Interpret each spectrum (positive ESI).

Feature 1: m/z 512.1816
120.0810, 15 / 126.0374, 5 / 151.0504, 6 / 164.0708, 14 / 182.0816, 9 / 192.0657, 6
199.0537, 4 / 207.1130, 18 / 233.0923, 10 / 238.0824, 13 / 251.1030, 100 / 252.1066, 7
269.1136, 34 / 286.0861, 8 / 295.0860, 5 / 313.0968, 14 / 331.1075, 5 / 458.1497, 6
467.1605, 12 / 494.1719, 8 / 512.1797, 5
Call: Ion C21H30N5O8S+, likely [M+H]+ of C21H29N5O8S; structure open. Observed at 0.6 min.
Annotated peaks: 120.0810 = C8H10N+ | 126.0374 = C6H8NS+ | 151.0504 = C7H7N2O2+ | 164.0708 = C9H10NO2+ | 182.0816 = C9H12NO3+ | 192.0657 = C10H10NO3+ | 207.1130 = C11H15N2O2+ | 233.0923 = C12H13N2O3+ | 238.0824 = C10H12N3O4+ | 251.1030 = C12H15N2O4+ | 269.1136 = C12H17N2O5+ | 458.1497 = C21H24N5O5S+ (loss of 3 H2O) | 467.1605 = C20H27N4O7S+ (loss of CH3NO) | 494.1719 = C21H28N5O7S+ (loss of H2O) | 512.1797 = C21H30N5O8S+ precursor

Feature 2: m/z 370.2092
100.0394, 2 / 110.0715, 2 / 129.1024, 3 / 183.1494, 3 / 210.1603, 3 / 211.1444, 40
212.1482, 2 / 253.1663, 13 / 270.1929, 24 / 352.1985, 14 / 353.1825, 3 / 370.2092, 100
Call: Ion C16H28N5O5+, likely [M+H]+ of C16H27N5O5; structure open. Observed at 1.8 min.
Annotated peaks: 100.0394 = C4H6NO2+ | 110.0715 = C5H8N3+ | 129.1024 = C6H13N2O+ | 183.1494 = C10H19N2O+ | 210.1603 = C11H20N3O+ | 211.1444 = C11H19N2O2+ | 253.1663 = C12H21N4O2+ | 270.1929 = C12H24N5O2+ | 352.1985 = C16H26N5O4+ (loss of H2O) | 353.1825 = C16H25N4O5+ (loss of NH3) | 370.2092 = C16H28N5O5+ precursor

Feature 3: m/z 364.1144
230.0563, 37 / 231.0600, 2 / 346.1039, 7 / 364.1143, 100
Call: [M+H]+ of C16H17N3O7, probably 7,8-Didemethyl-8-hydroxy-5-deazariboflavin, O=c1nc2n(CC(O)C(O)C(O)CO)c3cc(O)ccc3cc-2c(=O)[nH]1. Observed at 1.8 min.
Annotated peaks: 230.0563 = C11H8N3O3+ (*n1c2nc(=O)[nH]c(=O)c-2cc2ccc(O)cc21) | 346.1039 = C16H16N3O6+ (loss of H2O) | 364.1143 = C16H18N3O7+ precursor
Candidates for C16H17N3O7 [M+H]+, with the chance of each: 7,8-Didemethyl-8-hydroxy-5-deazariboflavin, O=c1nc2n(CC(O)C(O)C(O)CO)c3cc(O)ccc3cc-2c(=O)[nH]1: 81% | something else: 19%

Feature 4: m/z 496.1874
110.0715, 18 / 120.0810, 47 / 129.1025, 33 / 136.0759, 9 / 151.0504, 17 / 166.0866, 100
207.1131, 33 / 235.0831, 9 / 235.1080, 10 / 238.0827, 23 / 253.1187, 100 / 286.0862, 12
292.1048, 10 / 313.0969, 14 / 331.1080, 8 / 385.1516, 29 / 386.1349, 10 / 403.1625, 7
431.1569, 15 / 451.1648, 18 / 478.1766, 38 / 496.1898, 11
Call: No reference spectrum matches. Candidate ion formulas, none certain: C21H30N5O7S+ (100% of fragment height); C24H31N3NaO5S+ (100% of fragment height). Losses from the precursor: H2O to 478.1766, CH3NO to 451.1648. Low-mass fragments fit 136.0759 C8H10NO+, 129.1025 C6H13N2O+, 120.0810 C8H10N+. Observed at 2.0 min.

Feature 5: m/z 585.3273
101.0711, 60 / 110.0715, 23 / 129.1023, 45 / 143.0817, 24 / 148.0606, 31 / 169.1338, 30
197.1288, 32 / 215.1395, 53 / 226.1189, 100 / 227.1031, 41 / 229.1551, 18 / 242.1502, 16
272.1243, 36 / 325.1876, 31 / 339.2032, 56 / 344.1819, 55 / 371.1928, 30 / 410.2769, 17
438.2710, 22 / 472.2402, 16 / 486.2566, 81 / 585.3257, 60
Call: Tentatively CC(C)CC(NC(=O)C(CCC(N)=O)NC(=O)C1CCCN1C(=O)C(N)C(C)C)C(=O)NC(CCC(=O)O)C(=O)O or a related isomer (C26H44N6O9, [M+H]+). Observed at 2.2 min.
Annotated peaks: 101.0711 = C4H9N2O+ | 110.0715 = C5H8N3+ | 129.1023 = C6H13N2O+ | 143.0817 = C6H11N2O2+ | 148.0606 = C5H10NO4+ | 169.1338 = C9H17N2O+ | 197.1288 = C10H17N2O2+ | 215.1395 = C10H19N2O3+ | 226.1189 = C10H16N3O3+ | 229.1551 = C11H21N2O3+ | 242.1502 = C11H20N3O3+ | 272.1243 = C11H18N3O5+ | 325.1876 = C15H25N4O4+ | 344.1819 = C15H26N3O6+ | 371.1928 = C16H27N4O6+ | 472.2402 = C20H34N5O8+ | 486.2566 = C21H36N5O8+ (loss of C5H9NO) | 585.3257 = C26H45N6O9+ precursor
Candidates for C26H44N6O9 [M+H]+, with the chance of each: CC(C)CC(NC(=O)C(CCC(N)=O)NC(=O)C1CCCN1C(=O)C(N)C(C)C)C(=O)NC(CCC(=O)O)C(=O)O: 21% | CCC(C)C(NC(=O)C(CCC(N)=O)NC(=O)C1CCCN1C(=O)C(N)C(C)C)C(=O)NC(CCC(=O)O)C(=O)O (in silico): 4% | something else: 75%

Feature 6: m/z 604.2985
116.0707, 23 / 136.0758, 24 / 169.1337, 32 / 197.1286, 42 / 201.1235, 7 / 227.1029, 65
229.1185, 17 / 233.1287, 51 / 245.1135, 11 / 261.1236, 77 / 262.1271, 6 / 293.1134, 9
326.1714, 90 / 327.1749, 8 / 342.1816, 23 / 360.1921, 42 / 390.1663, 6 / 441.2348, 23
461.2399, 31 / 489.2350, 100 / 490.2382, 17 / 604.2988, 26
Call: Likely beta-casochemotide-1, CC(C)C(NC(=O)C1CCCN1C(=O)C(N)Cc1ccc(O)cc1)C(=O)NC(CCC(=O)O)C(=O)N1CCCC1C(=O)O or a close isomer (C29H41N5O9, [M+H]+). Observed at 2.3 min.
Annotated peaks: 116.0707 = C5H10NO2+ | 136.0758 = C8H10NO+ | 169.1337 = C9H17N2O+ | 197.1286 = C10H17N2O2+ | 201.1235 = C9H17N2O3+ | 227.1029 = C10H15N2O4+ | 229.1185 = C10H17N2O4+ | 233.1287 = C13H17N2O2+ | 245.1135 = C10H17N2O5+ | 261.1236 = C14H17N2O3+ | 293.1134 = C14H17N2O5+ | 326.1714 = C15H24N3O5+ | 342.1816 = C19H24N3O3+ | 360.1921 = C19H26N3O4+ | 390.1663 = C19H24N3O6+ | 441.2348 = C20H33N4O7+ | 461.2399 = C23H33N4O6+ | 489.2350 = C24H33N4O7+ | 604.2988 = C29H42N5O9+ precursor
Candidates for C29H41N5O9 [M+H]+, with the chance of each: beta-casochemotide-1, CC(C)C(NC(=O)C1CCCN1C(=O)C(N)Cc1ccc(O)cc1)C(=O)NC(CCC(=O)O)C(=O)N1CCCC1C(=O)O: 74% | something else: 26%

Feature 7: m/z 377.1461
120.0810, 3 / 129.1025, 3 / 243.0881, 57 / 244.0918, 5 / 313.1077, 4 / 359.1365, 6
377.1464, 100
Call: [M+H]+ of C17H20N4O6, probably Riboflavin, Cc1cc2nc3c(=O)[nH]c(=O)nc-3n(CC(O)C(O)C(O)CO)c2cc1C. Observed at 2.4 min.
Annotated peaks: 120.0810 = C8H10N+ | 129.1025 = C6H13N2O+ | 243.0881 = C12H11N4O2+ (*n1c2nc(=O)[nH]c(=O)c-2nc2cc(C)c(C)cc21) | 359.1365 = C17H19N4O5+ (loss of H2O) | 377.1464 = C17H21N4O6+ precursor
Candidates for C17H20N4O6 [M+H]+, with the chance of each: Riboflavin, Cc1cc2nc3c(=O)[nH]c(=O)nc-3n(CC(O)C(O)C(O)CO)c2cc1C: 87% | something else: 13%

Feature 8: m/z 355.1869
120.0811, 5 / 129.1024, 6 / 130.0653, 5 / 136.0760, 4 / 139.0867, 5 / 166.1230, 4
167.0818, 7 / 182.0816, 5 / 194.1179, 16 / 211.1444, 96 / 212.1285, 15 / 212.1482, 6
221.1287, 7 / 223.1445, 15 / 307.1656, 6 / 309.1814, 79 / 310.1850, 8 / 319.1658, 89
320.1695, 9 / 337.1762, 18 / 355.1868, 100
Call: Tentatively CC(C)CC1C(=O)N2CCCC2C2(O)OC(C(=O)O)(C(C)C)C(=O)N12 or a related isomer (C17H26N2O6, [M+H]+). Observed at 2.4 min.
Annotated peaks: 120.0811 = C8H10N+ | 129.1024 = C6H13N2O+ | 130.0653 = C9H8N+ | 136.0760 = C8H10NO+ | 139.0867 = C7H11N2O+ | 166.1230 = C10H16NO+ | 167.0818 = C8H11N2O2+ | 182.0816 = C9H12NO3+ | 194.1179 = C11H16NO2+ | 211.1444 = C11H19N2O2+ | 212.1285 = C11H18NO3+ | 221.1287 = C12H17N2O2+ | 223.1445 = C12H19N2O2+ | 307.1656 = C16H23N2O4+ (loss of CH4O2) | 309.1814 = C16H25N2O4+ (loss of CH2O2) | 319.1658 = C17H23N2O4+ (loss of 2 H2O) | 337.1762 = C17H25N2O5+ (loss of H2O) | 355.1868 = C17H27N2O6+ precursor
Candidates for C17H26N2O6 [M+H]+, with the chance of each: CC(C)CC1C(=O)N2CCCC2C2(O)OC(C(=O)O)(C(C)C)C(=O)N12: 27% | something else: 73%

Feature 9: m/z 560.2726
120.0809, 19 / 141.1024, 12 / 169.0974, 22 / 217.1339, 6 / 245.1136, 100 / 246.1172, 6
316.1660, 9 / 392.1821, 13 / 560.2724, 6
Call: Likely CC(N)C(=O)N1CCCC1C(=O)NC(Cc1ccccc1)C(=O)N1CCCC1C(=O)NC(CCC(=O)O)C(=O)O or a close isomer (C27H37N5O8, [M+H]+). Observed at 2.5 min.
Annotated peaks: 120.0809 = C8H10N+ | 141.1024 = C7H13N2O+ | 169.0974 = C8H13N2O2+ | 217.1339 = C13H17N2O+ | 245.1136 = C10H17N2O5+ | 316.1660 = C17H22N3O3+ | 392.1821 = C19H26N3O6+ | 560.2724 = C27H38N5O8+ precursor
Candidates for C27H37N5O8 [M+H]+, with the chance of each: CC(N)C(=O)N1CCCC1C(=O)NC(Cc1ccccc1)C(=O)N1CCCC1C(=O)NC(CCC(=O)O)C(=O)O: 78% | something else: 22%

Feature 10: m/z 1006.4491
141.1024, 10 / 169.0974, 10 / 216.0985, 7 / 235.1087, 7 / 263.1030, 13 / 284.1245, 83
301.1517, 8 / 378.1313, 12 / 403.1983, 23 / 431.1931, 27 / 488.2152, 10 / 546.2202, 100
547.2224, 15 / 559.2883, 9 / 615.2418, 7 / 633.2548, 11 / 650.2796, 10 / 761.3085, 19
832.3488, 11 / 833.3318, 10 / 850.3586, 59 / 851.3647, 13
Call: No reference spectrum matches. No confident formula. Low-mass fragments fit 141.1024 C7H13N2O+. Observed at 2.5 min.

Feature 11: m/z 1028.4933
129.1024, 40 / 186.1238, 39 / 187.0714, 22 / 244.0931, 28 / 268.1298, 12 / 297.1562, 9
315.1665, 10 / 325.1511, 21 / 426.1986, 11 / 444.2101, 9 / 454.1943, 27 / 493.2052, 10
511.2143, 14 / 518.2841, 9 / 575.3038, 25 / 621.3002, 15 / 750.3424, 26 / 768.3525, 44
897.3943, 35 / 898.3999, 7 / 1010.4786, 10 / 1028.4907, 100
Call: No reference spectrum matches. No confident formula. Low-mass fragments fit 129.1024 C6H13N2O+. Observed at 2.7 min.

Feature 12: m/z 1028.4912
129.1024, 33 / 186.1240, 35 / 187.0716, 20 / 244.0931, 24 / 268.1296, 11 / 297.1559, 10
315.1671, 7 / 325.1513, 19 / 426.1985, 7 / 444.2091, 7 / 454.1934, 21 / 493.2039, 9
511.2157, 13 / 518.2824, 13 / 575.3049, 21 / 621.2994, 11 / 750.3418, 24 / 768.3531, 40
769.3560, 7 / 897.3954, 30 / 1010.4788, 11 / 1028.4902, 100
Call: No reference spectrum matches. No confident formula. Losses from the precursor: H2O to 1010.4788. Low-mass fragments fit 129.1024 C6H13N2O+. Observed at 2.7 min.

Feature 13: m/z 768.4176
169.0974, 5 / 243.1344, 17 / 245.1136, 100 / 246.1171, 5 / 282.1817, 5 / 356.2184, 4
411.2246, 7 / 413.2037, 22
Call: Tentative composition C35H58N7O12+. Observed at 2.9 min.
Annotated peaks: 169.0974 = C8H13N2O2+ | 282.1817 = C14H24N3O3+

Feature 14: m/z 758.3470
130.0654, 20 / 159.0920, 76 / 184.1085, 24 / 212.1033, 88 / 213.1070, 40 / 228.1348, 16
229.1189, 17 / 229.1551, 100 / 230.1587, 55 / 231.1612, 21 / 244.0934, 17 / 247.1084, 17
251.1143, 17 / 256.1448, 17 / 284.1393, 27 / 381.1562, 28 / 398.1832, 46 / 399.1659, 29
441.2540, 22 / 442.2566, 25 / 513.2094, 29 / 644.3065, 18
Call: Ion C34H48N9O11+, likely [M+H]+ of C34H47N9O11; structure open. Likely class: Polypeptides. Observed at 2.9 min.
Annotated peaks: 130.0654 = C9H8N+ | 159.0920 = C10H11N2+ | 184.1085 = C8H14N3O2+ | 212.1033 = C9H14N3O3+ | 228.1348 = C10H18N3O3+ | 229.1551 = C11H21N2O3+ | 247.1084 = C13H15N2O3+ | 251.1143 = C11H15N4O3+ | 256.1448 = C15H18N3O+ | 284.1393 = C16H18N3O2+
Candidates for C34H47N9O11 [M+H]+, with the chance of each: CC(C)C(NC(=O)C(CCC(N)=O)NC(=O)C(CC(=O)O)NC(=O)C(Cc1c[nH]c2ccccc12)NC(=O)C1CCCN1C(=O)C(N)CC(N)=O)C(=O)O (in silico): 10% | something else: 90%

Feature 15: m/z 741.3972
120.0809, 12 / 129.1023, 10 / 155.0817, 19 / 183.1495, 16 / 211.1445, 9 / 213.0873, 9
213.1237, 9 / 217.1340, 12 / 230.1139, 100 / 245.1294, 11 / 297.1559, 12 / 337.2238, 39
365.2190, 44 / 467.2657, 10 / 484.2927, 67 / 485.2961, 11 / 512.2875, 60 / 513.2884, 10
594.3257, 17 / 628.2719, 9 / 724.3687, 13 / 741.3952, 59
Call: Tentatively CCC(C)C(NC(=O)C1CCCN1C(=O)CNC(=O)C1CCCN1C(=O)C(N)Cc1ccccc1)C(=O)N1CCCC1C(=O)NC(CC(N)=O)C(=O)O or a related isomer (C36H52N8O9, [M+H]+). Observed at 2.9 min.
Annotated peaks: 120.0809 = C8H10N+ | 129.1023 = C6H13N2O+ | 155.0817 = C7H11N2O2+ | 183.1495 = C10H19N2O+ | 211.1445 = C11H19N2O2+ | 213.1237 = C10H17N2O3+ | 217.1340 = C13H17N2O+ | 245.1294 = C14H17N2O2+ | 628.2719 = C29H38N7O9+ | 724.3687 = C36H50N7O9+ (loss of NH3) | 741.3952 = C36H53N8O9+ precursor
Candidates for C36H52N8O9 [M+H]+, with the chance of each: CCC(C)C(NC(=O)C1CCCN1C(=O)CNC(=O)C1CCCN1C(=O)C(N)Cc1ccccc1)C(=O)N1CCCC1C(=O)NC(CC(N)=O)C(=O)O: 54% | CC(C)CC(NC(=O)C1CCCN1C(=O)CNC(=O)C1CCCN1C(=O)C(N)Cc1ccccc1)C(=O)N1CCCC1C(=O)NC(CC(N)=O)C(=O)O (in silico): 3% | something else: 43%

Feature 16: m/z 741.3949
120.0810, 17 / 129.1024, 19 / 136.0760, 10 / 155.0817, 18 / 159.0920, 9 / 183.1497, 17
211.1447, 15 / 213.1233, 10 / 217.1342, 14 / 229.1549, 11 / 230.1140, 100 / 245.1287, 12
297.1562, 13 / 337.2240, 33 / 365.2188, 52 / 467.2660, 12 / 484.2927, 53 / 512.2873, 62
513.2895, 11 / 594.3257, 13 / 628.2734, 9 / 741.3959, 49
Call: Tentatively CCC(C)C(NC(=O)C1CCCN1C(=O)CNC(=O)C1CCCN1C(=O)C(N)Cc1ccccc1)C(=O)N1CCCC1C(=O)NC(CC(N)=O)C(=O)O or a related isomer (C36H52N8O9, [M+H]+). Observed at 3.0 min.
Annotated peaks: 120.0810 = C8H10N+ | 129.1024 = C6H13N2O+ | 136.0760 = C8H10NO+ | 155.0817 = C7H11N2O2+ | 159.0920 = C10H11N2+ | 183.1497 = C10H19N2O+ | 211.1447 = C11H19N2O2+ | 213.1233 = C10H17N2O3+ | 217.1342 = C13H17N2O+ | 229.1549 = C11H21N2O3+ | 245.1287 = C14H17N2O2+ | 628.2734 = C29H38N7O9+ | 741.3959 = C36H53N8O9+ precursor
Candidates for C36H52N8O9 [M+H]+, with the chance of each: CCC(C)C(NC(=O)C1CCCN1C(=O)CNC(=O)C1CCCN1C(=O)C(N)Cc1ccccc1)C(=O)N1CCCC1C(=O)NC(CC(N)=O)C(=O)O: 52% | CC(C)CC(NC(=O)C1CCCN1C(=O)CNC(=O)C1CCCN1C(=O)C(N)Cc1ccccc1)C(=O)N1CCCC1C(=O)NC(CC(N)=O)C(=O)O (in silico): 3% | something else: 45%

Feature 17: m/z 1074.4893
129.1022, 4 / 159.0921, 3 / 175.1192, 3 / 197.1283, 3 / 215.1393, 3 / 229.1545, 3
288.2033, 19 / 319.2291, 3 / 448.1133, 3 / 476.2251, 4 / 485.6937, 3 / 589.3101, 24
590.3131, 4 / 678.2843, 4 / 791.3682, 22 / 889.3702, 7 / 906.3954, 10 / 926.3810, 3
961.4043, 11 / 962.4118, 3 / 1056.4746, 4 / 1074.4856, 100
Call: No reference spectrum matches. No confident formula. Low-mass fragments fit 159.0921 C10H11N2+. Observed at 3.0 min.

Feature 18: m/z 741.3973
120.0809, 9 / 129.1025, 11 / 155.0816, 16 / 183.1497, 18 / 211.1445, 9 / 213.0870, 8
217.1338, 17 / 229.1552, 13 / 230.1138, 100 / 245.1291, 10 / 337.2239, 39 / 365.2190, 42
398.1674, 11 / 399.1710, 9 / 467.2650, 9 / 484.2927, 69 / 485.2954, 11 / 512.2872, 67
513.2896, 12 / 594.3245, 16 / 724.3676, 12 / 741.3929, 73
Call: Tentatively CCC(C)C(NC(=O)C1CCCN1C(=O)CNC(=O)C1CCCN1C(=O)C(N)Cc1ccccc1)C(=O)N1CCCC1C(=O)NC(CC(N)=O)C(=O)O or a related isomer (C36H52N8O9, [M+H]+). Observed at 3.1 min.
Annotated peaks: 120.0809 = C8H10N+ | 129.1025 = C6H13N2O+ | 155.0816 = C7H11N2O2+ | 183.1497 = C10H19N2O+ | 211.1445 = C11H19N2O2+ | 213.0870 = C9H13N2O4+ | 217.1338 = C13H17N2O+ | 229.1552 = C11H21N2O3+ | 245.1291 = C14H17N2O2+ | 399.1710 = C25H23N2O3+ | 594.3245 = C27H44N7O8+ | 724.3676 = C36H50N7O9+ (loss of NH3) | 741.3929 = C36H53N8O9+ precursor
Candidates for C36H52N8O9 [M+H]+, with the chance of each: CCC(C)C(NC(=O)C1CCCN1C(=O)CNC(=O)C1CCCN1C(=O)C(N)Cc1ccccc1)C(=O)N1CCCC1C(=O)NC(CC(N)=O)C(=O)O: 54% | CC(C)CC(NC(=O)C1CCCN1C(=O)CNC(=O)C1CCCN1C(=O)C(N)Cc1ccccc1)C(=O)N1CCCC1C(=O)NC(CC(N)=O)C(=O)O (in silico): 3% | something else: 43%

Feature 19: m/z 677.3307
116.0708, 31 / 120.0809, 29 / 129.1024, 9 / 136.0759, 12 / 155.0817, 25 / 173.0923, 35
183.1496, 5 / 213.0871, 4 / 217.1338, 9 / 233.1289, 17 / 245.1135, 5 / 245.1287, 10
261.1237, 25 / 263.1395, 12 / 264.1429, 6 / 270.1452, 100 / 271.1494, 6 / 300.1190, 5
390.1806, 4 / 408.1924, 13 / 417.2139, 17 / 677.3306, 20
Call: Likely NC(Cc1ccc(O)cc1)C(=O)N1CCCC1C(=O)NC(Cc1ccccc1)C(=O)N1CCCC1C(=O)NCC(=O)N1CCCC1C(=O)O or a close isomer (C35H44N6O8, [M+H]+). Observed at 3.1 min.
Annotated peaks: 116.0708 = C5H10NO2+ | 120.0809 = C8H10N+ | 129.1024 = C6H13N2O+ | 136.0759 = C8H10NO+ | 155.0817 = C7H11N2O2+ | 173.0923 = C7H13N2O3+ | 183.1496 = C10H19N2O+ | 213.0871 = C9H13N2O4+ | 217.1338 = C13H17N2O+ | 233.1289 = C13H17N2O2+ | 245.1287 = C14H17N2O2+ | 261.1237 = C14H17N2O3+ | 263.1395 = C14H19N2O3+ | 270.1452 = C12H20N3O4+ | 300.1190 = C12H18N3O6+ | 390.1806 = C23H24N3O3+ | 408.1924 = C23H26N3O4+ | 417.2139 = C21H29N4O5+ | 677.3306 = C35H45N6O8+ precursor
Candidates for C35H44N6O8 [M+H]+, with the chance of each: NC(Cc1ccc(O)cc1)C(=O)N1CCCC1C(=O)NC(Cc1ccccc1)C(=O)N1CCCC1C(=O)NCC(=O)N1CCCC1C(=O)O: 72% | something else: 28%

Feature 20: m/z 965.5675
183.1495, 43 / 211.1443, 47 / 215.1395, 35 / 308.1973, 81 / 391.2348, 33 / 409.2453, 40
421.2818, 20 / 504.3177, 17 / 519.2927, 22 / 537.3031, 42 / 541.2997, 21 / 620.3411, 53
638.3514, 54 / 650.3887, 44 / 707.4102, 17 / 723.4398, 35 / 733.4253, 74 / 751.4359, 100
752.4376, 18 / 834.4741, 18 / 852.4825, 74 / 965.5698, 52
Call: Tentatively CCC(C)C(N)C(=O)N1CCCC1C(=O)N1CCCC1C(=O)NC(CC(C)C)C(=O)NC(C(=O)NC(CCC(N)=O)C(=O)NC(C(=O)N1CCCC1C(=O)NC(C(=O)O)C(C)C)C(C)O)C(C)O or a related isomer (C45H76N10O13, [M+H]+). Observed at 3.2 min.
Annotated peaks: 183.1495 = C10H19N2O+ | 211.1443 = C11H19N2O2+ | 215.1395 = C10H19N2O3+ | 308.1973 = C16H26N3O3+ | 965.5698 = C45H77N10O13+ precursor
Candidates for C45H76N10O13 [M+H]+, with the chance of each: CCC(C)C(N)C(=O)N1CCCC1C(=O)N1CCCC1C(=O)NC(CC(C)C)C(=O)NC(C(=O)NC(CCC(N)=O)C(=O)NC(C(=O)N1CCCC1C(=O)NC(C(=O)O)C(C)C)C(C)O)C(C)O: 50% | something else: 50%

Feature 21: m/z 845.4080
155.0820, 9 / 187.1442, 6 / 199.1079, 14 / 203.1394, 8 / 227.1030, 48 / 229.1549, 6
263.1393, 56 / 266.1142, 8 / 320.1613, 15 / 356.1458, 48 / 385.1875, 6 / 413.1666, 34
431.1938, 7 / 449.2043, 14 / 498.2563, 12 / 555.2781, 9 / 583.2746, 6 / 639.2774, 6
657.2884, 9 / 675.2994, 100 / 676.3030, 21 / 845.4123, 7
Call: Ion C39H57N8O13+, likely [M+H]+ of C39H56N8O13; structure open. Observed at 3.2 min.
Annotated peaks: 155.0820 = C7H11N2O2+ | 187.1442 = C9H19N2O2+ | 199.1079 = C9H15N2O3+ | 203.1394 = C9H19N2O3+ | 229.1549 = C11H21N2O3+ | 263.1393 = C14H19N2O3+ | 845.4123 = C39H57N8O13+ precursor

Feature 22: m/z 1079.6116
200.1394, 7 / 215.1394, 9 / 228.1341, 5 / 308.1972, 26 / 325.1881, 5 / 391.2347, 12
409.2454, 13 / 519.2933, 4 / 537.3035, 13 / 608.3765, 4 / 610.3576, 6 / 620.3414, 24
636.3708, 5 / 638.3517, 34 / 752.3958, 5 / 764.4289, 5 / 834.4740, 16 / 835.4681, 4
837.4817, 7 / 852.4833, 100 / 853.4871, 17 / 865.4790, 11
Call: Tentatively CCC(C)C(NC(=O)C(N)CC(N)=O)C(=O)N1CCCC1C(=O)N1CCCC1C(=O)NC(CC(C)C)C(=O)NC(C(=O)NC(CCC(N)=O)C(=O)NC(C(=O)N1CCCC1C(=O)NC(C(=O)O)C(C)C)C(C)O)C(C)O or a related isomer (C49H82N12O15, [M+H]+). Likely class: Polypeptides. Observed at 3.2 min.
Annotated peaks: 200.1394 = C9H18N3O2+ | 215.1394 = C10H19N2O3+ | 228.1341 = C10H18N3O3+ | 308.1972 = C16H26N3O3+
Candidates for C49H82N12O15 [M+H]+, with the chance of each: CCC(C)C(NC(=O)C(N)CC(N)=O)C(=O)N1CCCC1C(=O)N1CCCC1C(=O)NC(CC(C)C)C(=O)NC(C(=O)NC(CCC(N)=O)C(=O)NC(C(=O)N1CCCC1C(=O)NC(C(=O)O)C(C)C)C(C)O)C(C)O: 23% | something else: 77%

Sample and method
Sample origin: Streptomyces sp.
MS platform: Q Exactive
Study design: Culture extracts of about 100 Streptomyces strains grown on ISP-2 agar medium were profiled by untargeted LC-MS/MS to expand public MS/MS data on actinomycete natural products. The design is a survey of many strains, with no treatment comparison.
This injection: method: C18 reversed phase, positive mode DDA, Q Exactive; material: culture extract; medium: ISP-2 agar; extract: methanol; time: 14 days
Study: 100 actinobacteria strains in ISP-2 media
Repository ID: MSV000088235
